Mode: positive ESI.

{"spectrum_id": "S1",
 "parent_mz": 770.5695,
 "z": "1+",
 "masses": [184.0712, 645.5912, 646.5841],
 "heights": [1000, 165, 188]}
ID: The ion is C43H81NO8P+. Elutes at 18.2 min.

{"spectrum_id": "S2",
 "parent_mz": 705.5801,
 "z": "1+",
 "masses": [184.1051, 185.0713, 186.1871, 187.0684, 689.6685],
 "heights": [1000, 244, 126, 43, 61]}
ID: Ion formula probably C40H82O7P+. This scan alone may not settle the call. Some main peaks are unassigned, so the spectrum may be mixed. Elutes at 18.4 min.

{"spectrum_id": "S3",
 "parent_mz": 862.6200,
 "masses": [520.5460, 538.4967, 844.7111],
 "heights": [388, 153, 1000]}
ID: Ion formula probably C46H88NO13+. This scan alone may not settle the call. Some main peaks are unassigned, so the spectrum may be mixed. Elutes at 18.4 min.

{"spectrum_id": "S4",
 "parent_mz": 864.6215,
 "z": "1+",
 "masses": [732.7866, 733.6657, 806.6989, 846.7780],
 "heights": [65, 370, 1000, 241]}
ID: Ion formula probably C46H88NO13+. The selected precursor is its M+2 isotope peak. Elutes at 18.5 min.

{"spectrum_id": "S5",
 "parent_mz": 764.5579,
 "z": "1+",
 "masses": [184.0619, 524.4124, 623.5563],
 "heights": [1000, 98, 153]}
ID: Ion formula probably C44H79NO7P+. Elutes at 18.5 min.

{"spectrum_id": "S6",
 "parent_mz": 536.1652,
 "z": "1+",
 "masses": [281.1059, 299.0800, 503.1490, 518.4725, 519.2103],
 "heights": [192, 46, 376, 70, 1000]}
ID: Reads as siloxane background ion. This scan alone may not settle the call. Confidence 0.93. Elutes at 18.7 min.

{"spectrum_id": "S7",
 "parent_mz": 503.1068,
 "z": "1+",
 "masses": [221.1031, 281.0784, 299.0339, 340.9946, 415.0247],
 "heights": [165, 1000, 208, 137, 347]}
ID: Reads as siloxane background ion. This scan alone may not settle the call. Confidence 0.93. Elutes at 18.8 min.

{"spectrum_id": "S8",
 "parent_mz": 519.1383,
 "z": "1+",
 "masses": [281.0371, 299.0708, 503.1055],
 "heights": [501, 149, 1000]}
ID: Reads as siloxane background ion. This scan alone may not settle the call. Confidence 0.93. Elutes at 18.8 min.

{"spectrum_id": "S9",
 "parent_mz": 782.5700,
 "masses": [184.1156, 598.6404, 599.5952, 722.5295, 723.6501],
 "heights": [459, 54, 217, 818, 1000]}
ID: Ion formula probably C44H81NO8P+. Some main peaks are unassigned, so the spectrum may be mixed. Elutes at 19.1 min.

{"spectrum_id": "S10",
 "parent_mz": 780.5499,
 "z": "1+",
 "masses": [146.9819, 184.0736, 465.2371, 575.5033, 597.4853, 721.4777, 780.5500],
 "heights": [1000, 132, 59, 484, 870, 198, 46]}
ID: Likely formula C42H80NO8P ([M+Na]+, ion C42H80NNaO8P+). Class: Glycerophospholipids. Confidence 0.83. Elutes at 19.2 min.
Assigned peaks: 146.9819: C2H5NaO4P+; 465.2371: C23H39NaO6P+; 721.4777: C39H71NaO8P+; 780.5500: C42H80NNaO8P+ precursor

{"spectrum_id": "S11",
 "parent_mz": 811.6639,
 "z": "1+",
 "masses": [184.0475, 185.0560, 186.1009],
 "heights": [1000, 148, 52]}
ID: Ion formula probably C47H92N2O6P+. This scan alone may not settle the call. Elutes at 19.5 min.

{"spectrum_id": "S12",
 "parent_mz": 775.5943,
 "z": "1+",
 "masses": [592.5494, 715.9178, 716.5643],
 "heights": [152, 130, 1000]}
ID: Ion formula probably C42H84N2O8P+. This scan alone may not settle the call. Elutes at 19.5 min.

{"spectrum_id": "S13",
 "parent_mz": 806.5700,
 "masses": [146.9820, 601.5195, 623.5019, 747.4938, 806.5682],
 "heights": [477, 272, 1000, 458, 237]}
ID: Probably PC 36:3, C44H82NO8P, as [M+Na]+. Confidence 0.83. Elutes at 19.6 min.
Assigned peaks: 146.9820: C2H5NaO4P+; 747.4938: C41H73NaO8P+; 806.5682: C44H82NNaO8P+ precursor

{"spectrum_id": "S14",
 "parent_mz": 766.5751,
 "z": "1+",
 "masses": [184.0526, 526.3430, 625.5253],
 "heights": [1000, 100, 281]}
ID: Probably PC 36:3, C44H82NO8P, as [M+H-H2O]+. Confidence 0.74. Elutes at 19.7 min.
Assigned peaks: 526.3430: C29H51O6P+•

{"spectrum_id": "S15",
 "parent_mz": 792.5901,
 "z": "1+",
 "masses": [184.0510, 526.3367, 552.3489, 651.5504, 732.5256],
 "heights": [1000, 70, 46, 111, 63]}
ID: Ion formula probably C46H83NO7P+. This scan alone may not settle the call. Confidence 0.84. Elutes at 19.8 min.
Assigned peaks: 184.0510: C12H8O2+•

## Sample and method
Acquired on: LTQ Velos ETD
Run type: pooled QC
Method: LC-MS/MS lipidomics, positive mode
Project: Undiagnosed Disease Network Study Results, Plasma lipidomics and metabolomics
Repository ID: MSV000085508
